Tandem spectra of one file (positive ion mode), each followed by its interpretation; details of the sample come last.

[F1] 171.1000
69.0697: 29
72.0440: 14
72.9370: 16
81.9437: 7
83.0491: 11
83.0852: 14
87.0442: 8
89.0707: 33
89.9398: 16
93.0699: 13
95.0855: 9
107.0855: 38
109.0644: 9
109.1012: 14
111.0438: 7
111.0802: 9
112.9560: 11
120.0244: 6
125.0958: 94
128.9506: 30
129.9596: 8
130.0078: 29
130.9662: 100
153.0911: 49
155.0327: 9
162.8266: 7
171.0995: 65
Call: By mass alone: 125.0958 C8H13O+, 111.0802 C7H11O+, 111.0438 C6H7O2+, 109.1012 C8H13+, 107.0855 C8H11+, 95.0855 C7H11+, 93.0699 C7H9+, 87.0442 C4H7O2+, 83.0852 C6H11+, 83.0491 C5H7O+, 69.0697 C5H9+. No confident formula. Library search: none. tR 8.9 min.

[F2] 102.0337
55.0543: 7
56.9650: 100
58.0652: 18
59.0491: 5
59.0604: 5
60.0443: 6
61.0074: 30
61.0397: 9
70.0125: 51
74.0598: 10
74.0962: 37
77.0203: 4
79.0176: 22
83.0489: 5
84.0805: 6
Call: No confident formula. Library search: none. tR 9.0 min.

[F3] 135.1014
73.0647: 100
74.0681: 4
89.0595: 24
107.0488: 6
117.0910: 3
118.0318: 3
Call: [M+H]+ of C6H14O3, probably 2-(2-Ethoxyethoxy)ethanol, CCOCCOCCO. Likely class: Organooxygen compounds. tR 9.0 min.
Peak formulas, by exact mass: 73.0647: C4H9O+ (*CCOCC) | 89.0595: C4H9O2+ (C2H6O lost)
Candidates for C6H14O3 [M+H]+, with the chance of each: 2-(2-Ethoxyethoxy)ethanol, CCOCCOCCO (80%) | other (20%)

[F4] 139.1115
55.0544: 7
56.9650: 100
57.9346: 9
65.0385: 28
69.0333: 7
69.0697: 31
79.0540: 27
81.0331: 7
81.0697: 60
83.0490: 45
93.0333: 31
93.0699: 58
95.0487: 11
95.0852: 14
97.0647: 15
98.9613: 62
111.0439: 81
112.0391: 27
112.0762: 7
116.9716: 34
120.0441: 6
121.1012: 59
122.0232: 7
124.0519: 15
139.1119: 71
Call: The ion is C9H15O+. tR 9.0 min.

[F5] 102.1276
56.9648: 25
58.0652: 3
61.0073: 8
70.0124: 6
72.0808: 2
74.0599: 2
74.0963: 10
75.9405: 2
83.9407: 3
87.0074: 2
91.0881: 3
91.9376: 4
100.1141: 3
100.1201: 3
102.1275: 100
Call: C6H16N+; most likely C6H15N as [M+H]+. No structure assigned. tR 9.0 min.

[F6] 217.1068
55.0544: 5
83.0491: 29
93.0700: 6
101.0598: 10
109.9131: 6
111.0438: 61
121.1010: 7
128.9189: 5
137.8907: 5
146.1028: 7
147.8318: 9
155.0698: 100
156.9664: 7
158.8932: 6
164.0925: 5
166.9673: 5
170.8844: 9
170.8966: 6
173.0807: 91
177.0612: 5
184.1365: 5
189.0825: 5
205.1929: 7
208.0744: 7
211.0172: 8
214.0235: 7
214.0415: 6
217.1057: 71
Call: C10H17O5+; most likely C10H16O5 as [M+H]+. No structure assigned. tR 9.0 min.
Peak formulas, by exact mass: 55.0544: C4H7+ | 83.0491: C5H7O+ | 93.0700: C7H9+ | 101.0598: C5H9O2+ | 111.0438: C6H7O2+ | 121.1010: C9H13+ (CH4O5 lost) | 155.0698: C8H11O3+ (C2H6O2 lost) | 173.0807: C8H13O4+ (C2H4O lost) | 217.1057: C10H17O5+ (precursor)
Candidates, with the chance of each: Lactone G (AA-DEG), O=C1CCCCC(=O)OCCOCCO1 as [M+H]+ (30%) | bis(2-hydroxyethyl) hexanedioate, O=C(CCCCC(=O)OCCO)OCCO as [M+H-H2O]+ (17%) | other (53%)

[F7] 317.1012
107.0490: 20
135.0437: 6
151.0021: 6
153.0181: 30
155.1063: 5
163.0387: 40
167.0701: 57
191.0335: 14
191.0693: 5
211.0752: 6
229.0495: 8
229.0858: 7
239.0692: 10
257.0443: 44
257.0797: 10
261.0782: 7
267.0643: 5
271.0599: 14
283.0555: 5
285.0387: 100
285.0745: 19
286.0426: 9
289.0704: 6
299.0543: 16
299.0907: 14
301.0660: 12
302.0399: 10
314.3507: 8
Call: The ion is C17H17O6+. tR 9.0 min.
Peak formulas, by exact mass: 107.0490: C7H7O+ | 135.0437: C8H7O2+ | 153.0181: C7H5O4+ | 163.0387: C9H7O3+ | 167.0701: C9H11O3+ | 191.0335: C10H7O4+ | 191.0693: C11H11O3+ | 211.0752: C14H11O2+ | 229.0495: C13H9O4+ (C4H8O2 lost) | 229.0858: C14H13O3+ (C3H4O3 lost) | 239.0692: C15H11O3+ (C2H6O3 lost) | 257.0443: C14H9O5+ (C3H8O lost) | 257.0797: C15H13O4+ (C2H4O2 lost) | 267.0643: C16H11O4+ (CH6O2 lost) | 271.0599: C15H11O5+ (C2H6O lost) | 285.0745: C16H13O5+ (CH4O lost) | 289.0704: C15H13O6+ (C2H4 lost) | 299.0907: C17H15O5+ (H2O lost)
Candidates for C17H16O6 [M+H]+, with the chance of each: Astragaluquinone, COc1ccc2c(c1OC)OCC(C1=CC(=O)C=C(O)C1=O)C2 (14%) | violanone, COc1ccc(C2COc3cc(O)ccc3C2=O)c(OC)c1O (7%) | Lespedeol C, COc1c(O)ccc(C2COc3cc(O)ccc3C2=O)c1OC (6%) | COc1cc(O)c(C2COc3cc(O)ccc3C2=O)cc1OC (4%) | other (69%)

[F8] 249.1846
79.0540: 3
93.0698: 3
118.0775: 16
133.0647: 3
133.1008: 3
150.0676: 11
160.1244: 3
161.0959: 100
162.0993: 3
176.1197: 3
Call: C16H25O2+; most likely C16H24O2 as [M+H]+. No structure assigned. tR 9.1 min.
Peak formulas, by exact mass: 118.0775: C9H10+• | 150.0676: C9H10O2+• | 161.0959: C11H13O+ (C5H12O lost)

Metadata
Organisms in the study include: Aspergillaceae sp., Meruliaceae sp.
Acquired on: Q Exactive Plus
Study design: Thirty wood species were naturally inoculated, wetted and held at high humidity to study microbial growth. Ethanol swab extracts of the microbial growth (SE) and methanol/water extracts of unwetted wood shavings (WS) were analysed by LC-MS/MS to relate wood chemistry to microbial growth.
Extract: 50/50 methanol/water
Material: unwetted wood shavings
Project: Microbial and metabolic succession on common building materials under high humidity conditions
Tags: metabolomics, built environment, wood
Accession: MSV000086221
